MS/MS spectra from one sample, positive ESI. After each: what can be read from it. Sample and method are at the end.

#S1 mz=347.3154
89.060 100
151.097 35 C6H15O4+
133.086 20
85.102 17 C6H13+
83.086 10 C6H11+
95.086 10 C7H11+
123.081 8 C8H11O+
101.060 7 C5H9O2+
97.065 7 C6H9O+
109.101 6 C8H13+
Assignment: [M+H]+ of C20H42O4; a weak lead is 2-[2-(2-tetradecoxyethoxy)ethoxy]ethanol, CCCCCCCCCCCCCCOCCOCCOCCO or something close to it. Confidence 0.70. Retention 11.4 min.
Possible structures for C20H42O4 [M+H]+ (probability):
70% 2-[2-(2-tetradecoxyethoxy)ethoxy]ethanol, CCCCCCCCCCCCCCOCCOCCOCCO
30% something else

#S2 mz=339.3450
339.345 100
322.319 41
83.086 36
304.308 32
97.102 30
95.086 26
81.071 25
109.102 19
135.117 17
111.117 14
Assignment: Ion formula C22H44NO+; adduct and structure open. The selected precursor is its M+1 isotope peak. Confidence 0.98. Retention 12.8 min.

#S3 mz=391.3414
89.060 100
133.086 39
149.023 32
195.123 23 C8H19O5+
85.102 17 C6H13+
177.112 7
391.343 7 C22H47O5+ precursor
107.071 7 C4H11O3+
151.097 6 C6H15O4+
97.102 4
Assignment: [M+H]+ of C22H46O5; probably 2-[2-[2-(2-tetradecoxyethoxy)ethoxy]ethoxy]ethanol, CCCCCCCCCCCCCCOCCOCCOCCOCCO or a near isomer. Class: Organooxygen compounds. Confidence 0.71. Retention 11.4 min.
Possible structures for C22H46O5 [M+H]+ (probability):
71% 2-[2-[2-(2-tetradecoxyethoxy)ethoxy]ethoxy]ethanol, CCCCCCCCCCCCCCOCCOCCOCCOCCO
29% something else

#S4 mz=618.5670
283.263 100 C18H35O2+
255.232 70 C16H31O2+
269.247 12 C17H33O2+
89.060 4
Assignment: C36H76NO6+; most likely C36H72O6 as [M+NH4]+. No structure assigned. Confidence 0.77. Retention 12.7 min.
Possible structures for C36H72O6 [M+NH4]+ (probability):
26% 2-[2-[2-(2-dodecoxyethoxy)ethoxy]ethoxy]ethyl hexadecanoate, CCCCCCCCCCCCCCCC(=O)OCCOCCOCCOCCOCCCCCCCCCCCC
9% CCCCCCCCCCCCCCCCCCCCCCCCCCCC(=O)OCCOCCOCCOCCO (in silico)
65% something else

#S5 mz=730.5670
89.060 100 C4H9O2+
133.086 53 C6H13O3+
85.102 17 C6H13+
177.112 16 C8H17O4+
87.045 10 C4H7O2+
117.091 8 C6H13O2+
97.102 6 C7H13+
299.294 5 C19H39O2+
83.086 4
730.568 3 C37H80NO12+ precursor
Assignment: [M+NH4]+ of C37H76O12; a weak lead is CCCCCCCCCCCCCCCOCCOCCOCCOCCOCCOCCOCCOCCOCCOCCOCCO or something close to it. Class: Organooxygen compounds. Confidence 0.52. Retention 11.5 min.
Possible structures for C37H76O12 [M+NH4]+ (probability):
41% CCCCCCCCCCCCCCCOCCOCCOCCOCCOCCOCCOCCOCCOCCOCCOCCO
59% something else

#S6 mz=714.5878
213.112 100 C11H17O4+
523.472 56 C33H63O4+
441.321 52
469.353 49 C27H49O6+
83.086 46 C6H11+
95.086 39 C7H11+
679.552 36 C41H75O7+ loss of H2O + NH3
175.097 35 C8H15O4+
111.081 23 C7H11O+
109.102 21 C8H13+
Assignment: Ion formula probably C41H80NO8+. Retention 11.7 min.

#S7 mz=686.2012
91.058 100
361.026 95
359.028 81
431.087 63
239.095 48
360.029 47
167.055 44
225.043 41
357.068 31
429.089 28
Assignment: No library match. Formula: undetermined. Retention 11.8 min.

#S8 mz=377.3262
89.060 100
123.081 46 C8H11O+
133.086 42
195.123 30 C8H19O5+
85.102 16 C6H13+
135.081 10 C9H11O+
121.101 9 C9H13+
377.322 8
95.086 8 C7H11+
177.112 7
Assignment: [M+H]+ of C21H44O5; a weak lead is 2-[2-[2-(2-tridecoxyethoxy)ethoxy]ethoxy]ethanol, CCCCCCCCCCCCCOCCOCCOCCOCCO or something close to it. Confidence 0.58. Retention 11.2 min.
Possible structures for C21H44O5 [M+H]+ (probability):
58% 2-[2-[2-(2-tridecoxyethoxy)ethoxy]ethoxy]ethanol, CCCCCCCCCCCCCOCCOCCOCCOCCO
42% something else

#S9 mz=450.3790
145.122 100 C8H17O2+
97.065 38 C6H9O+
99.044 30 C5H7O2+
95.086 28 C7H11+
123.080 27 C8H11O+
141.091 26 C8H13O2+
113.060 21 C6H9O2+
81.071 18 C6H9+
115.076 17 C6H11O2+
109.101 17 C8H13+
Assignment: Ion formula probably C24H52NO6+. Another ion of the same compound would help confirm this. Confidence 0.88. Retention 10.9 min.

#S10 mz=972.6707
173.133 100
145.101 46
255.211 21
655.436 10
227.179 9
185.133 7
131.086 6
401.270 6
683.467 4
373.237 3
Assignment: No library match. Formula: undetermined. Fragments with one fitting formula: 173.133 C13H17+, 145.101 C11H13+, 131.086 C10H11+. Retention 12.0 min.

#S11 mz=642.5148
89.060 100 C4H9O2+
133.086 55 C6H13O3+
85.102 18 C6H13+
177.112 16 C8H17O4+
117.091 7 C6H13O2+
625.488 7
87.045 7 C4H7O2+
97.102 6 C7H13+
299.294 5 C19H39O2+
83.086 5 C6H11+
Assignment: [M+NH4]+ of C33H68O10; a weak lead is CCCCCCCCCCCCCCCOCCOCCOCCOCCOCCOCCOCCOCCOCCO or something close to it. Class: Organooxygen compounds. Confidence 0.52. Retention 11.5 min.
Possible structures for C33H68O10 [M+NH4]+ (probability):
52% CCCCCCCCCCCCCCCOCCOCCOCCOCCOCCOCCOCCOCCOCCO
48% something else

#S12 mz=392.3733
89.060 100
151.097 74 C6H15O4+
149.023 62
97.065 38 C6H9O+
150.027 30
133.086 29
375.347 23
85.102 20 C6H13+
99.044 20 C5H7O2+
113.060 19 C6H9O2+
Assignment: [M+NH4]+ of C22H46O4; a weak lead is 2-[2-(2-hexadecoxyethoxy)ethoxy]ethanol, CCCCCCCCCCCCCCCCOCCOCCOCCO or something close to it. This scan alone may not settle the call. Confidence 0.63. Retention 12.0 min.
Possible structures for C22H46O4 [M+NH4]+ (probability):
63% 2-[2-(2-hexadecoxyethoxy)ethoxy]ethanol, CCCCCCCCCCCCCCCCOCCOCCOCCO
37% something else

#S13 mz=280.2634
263.237 100 C18H31O+ loss of NH3
95.086 90 C7H11+
245.226 85 C18H29+ loss of H2O + NH3
280.263 84 C18H34NO+ precursor
81.070 82 C6H9+
109.102 64 C8H13+
83.086 48 C6H11+
97.102 40 C7H13+
123.117 36 C9H15+
133.101 32 C10H13+
Assignment: A weak lead: FA 18:2 amide, C18H33NO, [M+H]+. Confidence 0.65. Retention 10.9 min.

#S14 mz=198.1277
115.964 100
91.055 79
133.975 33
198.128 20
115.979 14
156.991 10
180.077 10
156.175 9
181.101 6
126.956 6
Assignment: Ion formula C14H16N+; adduct and structure open. Some main peaks are unassigned, so the spectrum may be mixed. Retention 13.1 min.

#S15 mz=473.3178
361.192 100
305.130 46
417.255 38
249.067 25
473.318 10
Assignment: C29H46O3P+; most likely C29H45O3P as [M+H]+. No structure assigned. Retention 11.9 min.

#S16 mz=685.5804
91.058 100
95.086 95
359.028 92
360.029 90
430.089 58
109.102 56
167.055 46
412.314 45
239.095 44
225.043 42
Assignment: Ion formula C40H78NO7+; adduct and structure open. The selected precursor is its M+1 isotope peak. Retention 11.6 min.

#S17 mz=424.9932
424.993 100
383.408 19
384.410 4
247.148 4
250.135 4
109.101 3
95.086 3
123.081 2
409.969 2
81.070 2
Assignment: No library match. Formula: undetermined. Fragments with one fitting formula: 123.081 C8H11O+, 109.101 C8H13+, 95.086 C7H11+, 81.070 C6H9+. Retention 11.1 min.

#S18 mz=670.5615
411.310 100
523.472 94 C33H63O4+
95.086 93 C7H11+
425.326 73
81.071 70 C6H9+
397.295 51 C23H41O5+
109.102 42 C8H13+
123.117 25 C9H15+
439.342 25 C26H47O5+
495.442 23 C31H59O4+
Assignment: Ion formula C39H76NO7+; adduct and structure open. Class: Glycerolipids. Confidence 0.93. Retention 11.0 min.

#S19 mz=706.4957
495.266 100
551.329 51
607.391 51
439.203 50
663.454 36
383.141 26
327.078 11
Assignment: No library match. Formula candidates: C44H69NO4P+ (score 0.20, explains 87%). Retention 13.0 min.

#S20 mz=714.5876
551.504 100 C35H67O4+
441.321 33 C25H45O6+
185.081 32 C9H13O4+
523.473 30 C33H63O4+
95.086 29 C7H11+
313.273 24
81.070 17 C6H9+
109.102 16 C8H13+
111.044 15 C6H7O2+
85.102 14 C6H13+
Assignment: Ion formula probably C41H80NO8+. Retention 12.5 min.

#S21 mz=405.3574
89.060 100
133.086 44
167.085 29
195.123 26 C8H19O5+
91.055 14 C7H7+
85.102 14 C6H13+
405.354 8 C23H49O5+ precursor
151.097 8 C6H15O4+
107.071 7 C4H11O3+
177.112 7
Assignment: [M+H]+ of C23H48O5; a weak lead is 2-[2-[2-(2-pentadecoxyethoxy)ethoxy]ethoxy]ethanol, CCCCCCCCCCCCCCCOCCOCCOCCOCCO or something close to it. Confidence 0.66. Retention 11.6 min.
Possible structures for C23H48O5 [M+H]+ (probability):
66% 2-[2-[2-(2-pentadecoxyethoxy)ethoxy]ethoxy]ethanol, CCCCCCCCCCCCCCCOCCOCCOCCOCCO
34% something else

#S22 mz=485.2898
133.101 100 C10H13+
91.055 17 C7H7+ benzyl/tropylium
149.096 9 C10H13O+
331.131 5
105.070 5 C8H9+
123.081 4 C8H11O+
111.080 4 C7H11O+
171.102 4 C9H15O3+
95.086 4
123.117 3
Assignment: [M+H]+ of C29H40O6, probably CCCc1ccc(C2OC(C(O)CO)C3OC(c4ccc(CCC)cc4)OC(CCC)C3O2)cc1. Confidence 0.71. Retention 10.9 min.
Possible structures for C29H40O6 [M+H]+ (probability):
71% CCCc1ccc(C2OC(C(O)CO)C3OC(c4ccc(CCC)cc4)OC(CCC)C3O2)cc1
29% something else

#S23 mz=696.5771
89.060 100
133.086 61
311.294 37
87.045 26 C4H7O2+
177.112 21
425.326 14
107.967 14
549.484 13
385.178 10
95.086 10 C7H11+
Assignment: Ion formula probably C41H78NO7+. Confidence 0.83. Retention 13.1 min.

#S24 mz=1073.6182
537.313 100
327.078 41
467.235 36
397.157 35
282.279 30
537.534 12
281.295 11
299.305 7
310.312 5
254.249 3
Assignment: Ion formula probably C66H91O8P2+. Another ion of the same compound would help confirm this. Some main peaks are unassigned, so the spectrum may be mixed. Retention 12.5 min.

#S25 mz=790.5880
89.060 100 C4H9O2+
133.086 48 C6H13O3+
153.113 17
85.102 16 C6H13+
177.113 15 C8H17O4+
87.045 14 C4H7O2+
112.087 14
117.091 10 C6H13O2+
128.118 7
111.092 6
Assignment: C39H84NO14+; most likely C39H80O14 as [M+NH4]+. No structure assigned. Confidence 0.81. Retention 11.0 min.
Possible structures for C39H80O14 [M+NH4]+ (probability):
45% CCCCCCCCCCCCCOCCOCCOCCOCCOCCOCCOCCOCCOCCOCCOCCOCCOCCO
5% CC(C)CCCCCCCCCCOCCOCCOCCOCCOCCOCCOCCOCCOCCOCCOCCOCCOCCO
50% something else

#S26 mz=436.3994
89.060 100
419.373 44 C24H51O5+ loss of NH3
133.086 43
195.123 38 C8H19O5+
85.102 16 C6H13+
177.112 10
99.044 8 C5H7O2+
97.065 8 C6H9O+
107.071 7 C4H11O3+
97.102 6 C7H13+
Assignment: [M+NH4]+ of C24H50O5; probably 2-[2-[2-(2-hexadecoxyethoxy)ethoxy]ethoxy]ethanol, CCCCCCCCCCCCCCCCOCCOCCOCCOCCO or a near isomer. Class: Organooxygen compounds. Confidence 0.71. Retention 11.9 min.
Possible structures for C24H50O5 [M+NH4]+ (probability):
71% 2-[2-[2-(2-hexadecoxyethoxy)ethoxy]ethoxy]ethanol, CCCCCCCCCCCCCCCCOCCOCCOCCOCCO
29% something else

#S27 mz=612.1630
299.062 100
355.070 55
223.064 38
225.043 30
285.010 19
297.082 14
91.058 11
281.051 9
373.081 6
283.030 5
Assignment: Reads as siloxane background ion. Confidence 0.95. Retention 12.4 min.

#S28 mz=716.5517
89.060 100 C4H9O2+
133.086 56 C6H13O3+
177.112 18 C8H17O4+
85.102 18 C6H13+
87.045 10 C4H7O2+
117.091 9 C6H13O2+
285.279 6 C18H37O2+
97.102 5 C7H13+
699.526 5 C36H75O12+ loss of NH3
83.086 4 C6H11+
Assignment: [M+NH4]+ of C36H74O12; a weak lead is CCCCCCCCCCCCCCOCCOCCOCCOCCOCCOCCOCCOCCOCCOCCOCCO or something close to it. Confidence 0.69. Retention 11.3 min.
Possible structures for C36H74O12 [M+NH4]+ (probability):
69% CCCCCCCCCCCCCCOCCOCCOCCOCCOCCOCCOCCOCCOCCOCCOCCO
31% something else

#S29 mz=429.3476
429.348 100 C27H45N2O2+ precursor
412.321 39 C27H42NO2+ loss of NH3
356.258 29
373.285 10 C23H37N2O2+ loss of C4H8
384.326 4 C26H42NO+ loss of CH3NO
300.196 3 C19H26NO2+
328.264 3 C22H34NO+
Assignment: C27H45N2O2+; most likely C27H44N2O2 as [M+H]+. No structure assigned. Confidence 0.78. Retention 11.4 min.

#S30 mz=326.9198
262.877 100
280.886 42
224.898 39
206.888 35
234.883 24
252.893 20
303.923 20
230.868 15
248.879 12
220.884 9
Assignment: Reads as inorganic or metal-containing ion. Confidence 0.80. Retention 13.2 min.

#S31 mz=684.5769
95.086 100 C7H11+
439.342 66 C26H47O5+
109.102 52 C8H13+
411.310 50 C24H43O5+
425.326 48 C25H45O5+
509.456 42 C32H61O4+
81.070 34 C6H9+
495.443 26 C31H59O4+
467.373 23 C28H51O5+
453.357 20 C27H49O5+
Assignment: C40H78NO7+; most likely C40H74O7 as [M+NH4]+. No structure assigned. Confidence 0.79. Retention 12.3 min.

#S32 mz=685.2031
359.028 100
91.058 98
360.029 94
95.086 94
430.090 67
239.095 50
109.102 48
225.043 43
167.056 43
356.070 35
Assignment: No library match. Formula: undetermined. Fragments with one fitting formula: 109.102 C8H13+, 95.086 C7H11+. Retention 11.6 min.

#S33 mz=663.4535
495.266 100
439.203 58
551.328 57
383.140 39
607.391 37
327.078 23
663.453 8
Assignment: Ion formula C42H64O4P+; adduct and structure open. Retention 13.0 min.

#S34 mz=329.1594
129.018 100 C5H5O4+
157.013 51 C6H5O5+
185.081 28 C9H13O4+
139.003 26
329.157 18 C16H25O7+ precursor
255.120 10
123.080 7 C8H11O+
294.251 7
95.086 6 C7H11+
187.112 6 C13H15O+
Assignment: Ion formula probably C16H25O7+. Confidence 0.61. Retention 10.8 min.

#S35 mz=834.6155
89.060 100 C4H9O2+
133.086 51 C6H13O3+
85.102 18 C6H13+
177.112 15 C8H17O4+
87.045 14 C4H7O2+
117.091 11 C6H13O2+
83.086 5 C6H11+
131.070 5 C6H11O3+
97.102 4 C7H13+
834.608 4 C41H88NO15+ precursor
Assignment: [M+NH4]+ of C41H84O15; a weak lead is CCCCCCCCCCCCCOCCOCCOCCOCCOCCOCCOCCOCCOCCOCCOCCOCCOCCOCCO or something close to it. Confidence 0.51. Retention 11.0 min.
Possible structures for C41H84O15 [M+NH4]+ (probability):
37% CCCCCCCCCCCCCOCCOCCOCCOCCOCCOCCOCCOCCOCCOCCOCCOCCOCCOCCO
5% CC(C)CCCCCCCCCCOCCOCCOCCOCCOCCOCCOCCOCCOCCOCCOCCOCCOCCOCCO
58% something else

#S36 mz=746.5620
89.060 100 C4H9O2+
133.086 53 C6H13O3+
177.112 17 C8H17O4+
85.102 16 C6H13+
87.045 12 C4H7O2+
117.091 9 C6H13O2+
110.072 6
271.263 5
746.558 4 C37H80NO13+ precursor
131.070 4
Assignment: [M+NH4]+ of C37H76O13; a weak lead is CCCCCCCCCCCCCOCCOCCOCCOCCOCCOCCOCCOCCOCCOCCOCCOCCO or something close to it. Confidence 0.51. Retention 11.0 min.
Possible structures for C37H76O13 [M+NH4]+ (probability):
37% CCCCCCCCCCCCCOCCOCCOCCOCCOCCOCCOCCOCCOCCOCCOCCOCCO
4% CC(C)CCCCCCCCCCOCCOCCOCCOCCOCCOCCOCCOCCOCCOCCOCCOCCO
59% something else

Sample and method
Species: Pseudo-nitzschia multiseries
Instrument: Q Exactive
Method: Q Exactive, positive mode, top5 DDA
Extract: 20% methanol
Material: cell extract
Study: Pseudonitzschia Cell Extracts 191228
Tags: Pseudo-Nitzschia, Metabolomics, GNPS
